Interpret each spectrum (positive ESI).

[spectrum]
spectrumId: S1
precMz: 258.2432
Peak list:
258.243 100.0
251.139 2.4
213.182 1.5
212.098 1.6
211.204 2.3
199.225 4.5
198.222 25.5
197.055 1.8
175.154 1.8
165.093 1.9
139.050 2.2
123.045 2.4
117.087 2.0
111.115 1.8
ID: Ion C15H32NO2+, likely [M+H]+ of C15H31NO2; structure open. Elutes at 3.8 min.
Peaks: m/z 111.115 C8H15+; m/z 198.222 C13H28N+ (loss of C2H4O2); m/z 211.204 C14H27O+ (loss of CH5NO); m/z 213.182 C13H25O2+ (loss of C2H7N); m/z 258.243 C15H32NO2+ (precursor)
Chance of each structure for C15H31NO2 [M+H]+: 3-(dodecylamino)propanoic acid, CCCCCCCCCCCCNCCC(=O)O 0.34; methyl 2-aminotetradecanoate, CCCCCCCCCCCCC(N)C(=O)OC 0.03; not listed 0.63

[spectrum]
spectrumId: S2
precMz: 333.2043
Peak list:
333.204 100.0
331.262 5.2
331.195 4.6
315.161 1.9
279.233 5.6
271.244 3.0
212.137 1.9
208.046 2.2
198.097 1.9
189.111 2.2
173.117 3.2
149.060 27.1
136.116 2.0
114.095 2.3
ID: Ion formula probably C20H29O4+. A better scan would help confirm this. Elutes at 3.8 min.
Peaks: m/z 149.060 C9H9O2+; m/z 173.117 C9H17O3+; m/z 189.111 C9H17O4+; m/z 333.204 C20H29O4+ (precursor)
Chance of each structure for C20H28O4 [M+H]+: CC(C)c1cc2c(c(O)c1O)C1(C)CCCC(C)(C)C1C(O)C2=O 0.06; CC(C)c1c(O)c(O)c2c(c1C=O)C(O)C1C(C)(C)CCCC21C 0.03; CC(C)c1cc2c(c(O)c1O)CC13CCCC(C)(C)C1C(O)C2O3 0.03; not listed 0.88

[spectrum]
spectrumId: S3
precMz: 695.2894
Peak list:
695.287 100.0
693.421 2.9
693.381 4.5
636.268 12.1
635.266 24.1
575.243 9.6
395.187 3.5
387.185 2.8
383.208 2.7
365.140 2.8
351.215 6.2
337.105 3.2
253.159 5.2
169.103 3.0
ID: Ion formula probably C32H48NaO15+. Elutes at 3.8 min.
Peaks: m/z 253.159 C18H21O+; m/z 383.208 C20H31O7+; m/z 387.185 C15H31O11+; m/z 695.287 C32H48NaO15+ (precursor)

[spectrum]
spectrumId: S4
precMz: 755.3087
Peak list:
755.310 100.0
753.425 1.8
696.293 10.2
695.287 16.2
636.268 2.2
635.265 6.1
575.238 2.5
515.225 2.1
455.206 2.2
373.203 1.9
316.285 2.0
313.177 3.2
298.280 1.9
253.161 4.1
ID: Ion formula probably C34H52NaO17+. Elutes at 3.8 min.
Peaks: m/z 253.161 C11H25O6+; m/z 575.238 C28H40NaO11+; m/z 695.287 C32H48NaO15+ (loss of C2H4O2); m/z 755.310 C34H52NaO17+ (precursor)

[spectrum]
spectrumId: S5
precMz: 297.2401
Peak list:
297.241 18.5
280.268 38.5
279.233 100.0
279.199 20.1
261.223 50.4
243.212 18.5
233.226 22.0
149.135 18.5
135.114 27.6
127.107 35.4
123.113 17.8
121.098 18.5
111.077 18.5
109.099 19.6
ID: Ion formula probably C18H33O3+. Some main peaks are unassigned, so the spectrum may be mixed. Elutes at 3.8 min.

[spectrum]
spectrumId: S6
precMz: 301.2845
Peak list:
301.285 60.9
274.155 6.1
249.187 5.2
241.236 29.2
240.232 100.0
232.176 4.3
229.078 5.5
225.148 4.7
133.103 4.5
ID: Ion C17H37N2O2+, likely [M+H]+ of C17H36N2O2; structure open. Elutes at 3.8 min.
Peaks: m/z 240.232 C15H30NO+ (loss of C2H7NO); m/z 301.285 C17H37N2O2+ (precursor)
Chance of each structure: lauramidopropyl dimethylamine oxide, CCCCCCCCCCCC(=O)NCCC[N+](C)(C)[O-] as [M+H]+ 0.30; N-[3-(2-aminoethoxy)propyl]dodecanamide, CCCCCCCCCCCC(=O)NCCCOCCN as [M+H]+ 0.08; 3-(dodecanoylamino)propyl-hydroxy-dimethylazanium, CCCCCCCCCCCC(=O)NCCC[N+](C)(C)O as [M]+ 0.07; N-[3-(1-hydroxyethylamino)propyl]dodecanamide, CCCCCCCCCCCC(=O)NCCCNC(C)O as [M+H]+ 0.05; N-[2-(2-hydroxyethylamino)ethyl]tridecanamide, CCCCCCCCCCCCC(=O)NCCNCCO as [M+H]+ 0.05; not listed 0.45

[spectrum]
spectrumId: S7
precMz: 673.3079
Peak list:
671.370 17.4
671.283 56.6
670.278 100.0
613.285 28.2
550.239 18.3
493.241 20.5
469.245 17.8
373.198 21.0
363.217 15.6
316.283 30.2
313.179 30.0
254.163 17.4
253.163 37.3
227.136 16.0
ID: Ion formula probably C32H49O15+. This ion alone may not settle the call. Elutes at 3.8 min.

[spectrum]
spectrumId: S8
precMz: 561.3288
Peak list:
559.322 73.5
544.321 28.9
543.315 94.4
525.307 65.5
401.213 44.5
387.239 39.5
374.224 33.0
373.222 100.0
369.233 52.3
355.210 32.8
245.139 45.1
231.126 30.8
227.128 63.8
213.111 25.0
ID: Ion formula probably C28H49O11+. Elutes at 3.8 min.
Peaks: m/z 213.111 C11H17O4+; m/z 227.128 C12H19O4+; m/z 245.139 C12H21O5+; m/z 355.210 C19H31O6+; m/z 373.222 C19H33O7+; m/z 387.239 C20H35O7+; m/z 401.213 C20H33O8+; m/z 525.307 C28H45O9+ (loss of 2 H2O); m/z 543.315 C28H47O10+ (loss of H2O)

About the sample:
Species: Homo sapiens
Mass spectrometer: maXis
Sample metadata: clinical group: healthy; material: skin
Project: DrugMetabolism
